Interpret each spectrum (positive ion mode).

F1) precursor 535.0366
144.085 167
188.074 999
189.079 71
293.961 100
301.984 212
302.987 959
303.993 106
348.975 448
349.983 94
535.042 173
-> Tentative formulas, best first: C14H21N2O16P2+ (86% of fragment height). Observed at 195 s.

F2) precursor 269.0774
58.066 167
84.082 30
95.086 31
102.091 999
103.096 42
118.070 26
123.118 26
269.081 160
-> Fragments with one fitting formula: 58.066 C3H8N+. Tentative formulas, best first: C11H13N2O6+ (60% of fragment height); C12H17N2OS2+ (74% of fragment height). The first would be C11H12N2O6 as [M+H]+. Observed at 139 s.

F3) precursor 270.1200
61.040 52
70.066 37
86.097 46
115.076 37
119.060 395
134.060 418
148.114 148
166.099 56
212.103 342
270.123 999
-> Fragments with one fitting formula: 119.060 C7H7N2+, 86.097 C5H12N+, 70.066 C4H8N+. Tentative formulas, best first: C10H16N5O4+ (71% of fragment height). Observed at 36 s.

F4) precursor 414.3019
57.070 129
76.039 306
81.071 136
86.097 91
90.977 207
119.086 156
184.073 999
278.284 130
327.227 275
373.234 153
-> Fragments with one fitting formula: 119.086 C9H11+, 86.097 C5H12N+, 81.071 C6H9+, 76.039 C2H6NO2+, 57.070 C4H9+. Observed at 332 s.

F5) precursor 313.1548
84.960 30
89.061 22
120.081 999 C8H10N+
121.084 118
166.088 63
202.110 24
268.101 78
286.111 67
-> [M+H]+ of C18H20N2O3; probably Phe-Phe, NC(Cc1ccccc1)C(=O)NC(Cc1ccccc1)C(=O)O or a near isomer. This scan alone may not settle the call. Observed at 134 s.
Ranked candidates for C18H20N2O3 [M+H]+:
  Phe-Phe, NC(Cc1ccccc1)C(=O)NC(Cc1ccccc1)C(=O)O (75%)
  other (25%)

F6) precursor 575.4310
67.055 261 C5H7+
69.071 221 C5H9+
81.071 388 C6H9+
83.086 240 C6H11+
95.086 370 C7H11+
97.101 249 C7H13+
109.102 199 C8H13+
121.101 238 C9H13+
125.097 203 C8H13O+
575.427 999 precursor
-> Ion formula probably C35H59O6+. Observed at 352 s.

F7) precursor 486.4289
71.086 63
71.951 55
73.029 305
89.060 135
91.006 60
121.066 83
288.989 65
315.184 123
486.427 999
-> Fragments with one fitting formula: 121.066 C8H9O+, 89.060 C4H9O2+, 73.029 C3H5O2+, 71.086 C5H11+. Possible markers: 89.060 (polyethylene glycol unit). Observed at 386 s.

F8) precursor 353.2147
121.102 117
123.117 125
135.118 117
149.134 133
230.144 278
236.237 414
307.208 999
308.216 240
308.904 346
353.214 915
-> Neutral losses: CH2O2 to 307.208. Fragments with one fitting formula: 135.118 C10H15+, 123.117 C9H15+, 121.102 C9H13+. Observed at 261 s.

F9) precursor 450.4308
57.071 385 C4H9+
67.055 210 C5H7+
81.071 633 C6H9+
83.086 486 C6H11+
95.086 824 C7H11+
97.102 409 C7H13+
109.103 373
315.194 340
433.404 999 C29H53O2+ (NH3 lost)
434.415 442
-> Probably FA 29:3, C29H52O2, as [M+NH4]+. Observed at 378 s.

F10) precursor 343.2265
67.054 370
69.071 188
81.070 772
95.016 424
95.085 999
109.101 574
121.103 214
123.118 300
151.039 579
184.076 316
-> Fragments with one fitting formula: 109.101 C8H13+, 95.085 C7H11+, 81.070 C6H9+, 69.071 C5H9+, 67.054 C5H7+. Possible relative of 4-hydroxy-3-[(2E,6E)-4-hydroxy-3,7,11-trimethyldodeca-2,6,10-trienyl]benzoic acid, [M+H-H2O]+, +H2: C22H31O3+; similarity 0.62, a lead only. Observed at 305 s.

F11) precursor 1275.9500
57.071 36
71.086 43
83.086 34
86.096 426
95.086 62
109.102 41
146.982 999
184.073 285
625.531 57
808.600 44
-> Fragments with one fitting formula: 95.086 C7H11+, 86.096 C5H12N+. Observed at 336 s.

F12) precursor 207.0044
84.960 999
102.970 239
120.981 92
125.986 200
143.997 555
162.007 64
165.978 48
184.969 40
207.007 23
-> Likely inorganic or metal-containing ion. Observed at 190 s.

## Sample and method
Species: Homo sapiens
Acquired on: Q Exactive
Preparation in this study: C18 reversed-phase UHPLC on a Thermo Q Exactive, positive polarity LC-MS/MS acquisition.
Method: C18 RP-UHPLC, positive mode, Q Exactive
Material: blood plasma
Data set: ONR HumanStudy
Accession: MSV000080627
